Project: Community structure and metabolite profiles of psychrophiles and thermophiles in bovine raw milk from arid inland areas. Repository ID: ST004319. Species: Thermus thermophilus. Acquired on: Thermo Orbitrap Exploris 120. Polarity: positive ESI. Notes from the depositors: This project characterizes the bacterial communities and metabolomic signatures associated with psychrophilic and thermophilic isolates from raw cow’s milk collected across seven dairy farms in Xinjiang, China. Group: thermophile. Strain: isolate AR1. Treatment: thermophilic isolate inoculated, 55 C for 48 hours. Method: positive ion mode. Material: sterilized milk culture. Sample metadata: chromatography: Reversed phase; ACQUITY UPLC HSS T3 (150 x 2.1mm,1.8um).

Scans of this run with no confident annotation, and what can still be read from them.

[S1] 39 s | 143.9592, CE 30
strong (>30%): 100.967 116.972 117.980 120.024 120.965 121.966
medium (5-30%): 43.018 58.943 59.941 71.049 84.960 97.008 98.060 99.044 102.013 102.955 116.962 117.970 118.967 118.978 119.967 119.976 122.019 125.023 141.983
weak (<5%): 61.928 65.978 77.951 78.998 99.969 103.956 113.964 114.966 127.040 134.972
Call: Likely inorganic or metal-containing ion. This scan alone may not settle the call. (p = 0.78)

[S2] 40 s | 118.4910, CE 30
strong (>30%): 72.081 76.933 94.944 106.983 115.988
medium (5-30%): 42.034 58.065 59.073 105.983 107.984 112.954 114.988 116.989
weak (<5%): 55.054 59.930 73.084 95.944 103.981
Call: Formula: undetermined. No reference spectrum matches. The spectrum may be mixed.

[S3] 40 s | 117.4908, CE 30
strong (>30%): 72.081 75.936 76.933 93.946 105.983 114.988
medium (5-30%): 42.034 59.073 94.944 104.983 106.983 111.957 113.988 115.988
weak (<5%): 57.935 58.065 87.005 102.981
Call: Formula: undetermined. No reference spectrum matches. The spectrum may be mixed.

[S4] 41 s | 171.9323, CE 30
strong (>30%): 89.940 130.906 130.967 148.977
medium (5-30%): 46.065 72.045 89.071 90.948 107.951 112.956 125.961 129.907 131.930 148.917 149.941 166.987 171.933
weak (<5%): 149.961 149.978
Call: Likely inorganic or metal-containing ion. (p = 0.80) The spectrum may be mixed.

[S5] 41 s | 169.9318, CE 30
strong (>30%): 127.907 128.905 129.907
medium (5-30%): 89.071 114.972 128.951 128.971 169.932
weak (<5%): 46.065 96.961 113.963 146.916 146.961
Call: Likely inorganic or metal-containing ion. (p = 0.65) The spectrum may be mixed.

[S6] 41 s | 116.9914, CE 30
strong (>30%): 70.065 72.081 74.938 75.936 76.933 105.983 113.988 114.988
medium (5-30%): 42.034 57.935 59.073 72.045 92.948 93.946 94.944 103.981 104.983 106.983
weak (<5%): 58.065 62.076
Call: Likely inorganic or metal-containing ion. (p = 0.65) The spectrum may be mixed.

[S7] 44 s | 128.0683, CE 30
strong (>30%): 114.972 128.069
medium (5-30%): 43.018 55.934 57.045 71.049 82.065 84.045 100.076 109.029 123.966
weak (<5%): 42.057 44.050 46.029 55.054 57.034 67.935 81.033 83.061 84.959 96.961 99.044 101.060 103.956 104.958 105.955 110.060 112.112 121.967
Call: Composition C4H11NNaO2+; not identified further. This ion alone may not settle the call.

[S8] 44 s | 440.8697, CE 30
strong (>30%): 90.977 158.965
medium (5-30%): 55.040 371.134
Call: Likely inorganic or metal-containing ion. (p = 0.65)

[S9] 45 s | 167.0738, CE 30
strong (>30%): 105.037 [C4H9OS+ loss of C2H6O2]
medium (5-30%): 45.034 [C2H5O+ loss of C4H10O2S] 61.011 [C2H5S+ loss of C4H10O3] 87.026 [C4H7S+ loss of C2H8O3] 167.074 [C6H15O3S+ (precursor)]
weak (<5%): 84.960
Call: Tentatively 2-[2-(2-hydroxyethylsulfanyl)ethoxy]ethanol, OCCOCCSCCO (C6H14O3S, [M+H]+). (p = 0.70).
Candidates for C6H14O3S [M+H]+, with the chance of each: 2-[2-(2-hydroxyethylsulfanyl)ethoxy]ethanol, OCCOCCSCCO: 70%; other: 30%

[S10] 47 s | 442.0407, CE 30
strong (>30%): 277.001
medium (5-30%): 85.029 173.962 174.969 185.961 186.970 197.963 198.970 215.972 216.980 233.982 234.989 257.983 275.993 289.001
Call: Fragments with one fitting formula: 85.029 C4H5O2+. Formula: undetermined. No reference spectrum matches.

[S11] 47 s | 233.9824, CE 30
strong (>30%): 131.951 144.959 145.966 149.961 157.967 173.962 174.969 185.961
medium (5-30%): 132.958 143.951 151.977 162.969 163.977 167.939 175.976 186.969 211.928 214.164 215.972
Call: Likely inorganic or metal-containing ion. (p = 0.80)

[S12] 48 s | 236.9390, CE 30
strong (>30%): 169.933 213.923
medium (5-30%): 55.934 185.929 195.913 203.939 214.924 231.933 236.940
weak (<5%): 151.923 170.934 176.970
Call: Reads as iron adduct ion (FeC4H7NO5S+). (p = 0.65)

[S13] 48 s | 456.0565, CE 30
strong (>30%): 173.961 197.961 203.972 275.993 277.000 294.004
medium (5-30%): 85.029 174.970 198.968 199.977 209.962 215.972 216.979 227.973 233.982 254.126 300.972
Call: Likely inorganic or metal-containing ion. (p = 0.80)

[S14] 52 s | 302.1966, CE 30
strong (>30%): 102.091 [C5H12NO+] 123.117 [C9H15+ loss of C6H13NO5] 202.108 [C9H16NO4+ loss of C6H12O] 302.197 [C15H28NO5+ (precursor)]
medium (5-30%): 62.060 [C2H8NO+] 162.077 [C6H12NO4+ loss of C9H16O]
weak (<5%): 57.070 77.914 81.070 [C6H9+] 84.081 103.096 128.108 [C7H14NO+ loss of C8H14O4] 244.784
Call: [M+H]+ of C15H27NO5; a weak lead is CC1(C)CC(OC(=O)CCC(=O)O)CC(C)(C)N1CCO or something close to it. (p = 0.51).
Candidates for C15H27NO5 [M+H]+, with the chance of each: CC1(C)CC(O)CC(C)(C)N1CCOC(=O)CCC(=O)O: 30%; CC1(C)CC(OC(=O)CCC(=O)O)CC(C)(C)N1CCO: 30%; other: 40%

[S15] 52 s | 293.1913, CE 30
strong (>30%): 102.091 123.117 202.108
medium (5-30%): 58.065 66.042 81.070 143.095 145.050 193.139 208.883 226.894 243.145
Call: Likely multiply charged ion. This ion alone may not settle the call. (p = 0.90)

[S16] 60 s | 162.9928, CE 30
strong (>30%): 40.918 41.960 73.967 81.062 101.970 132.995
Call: Likely inorganic or metal-containing ion. (p = 0.65)
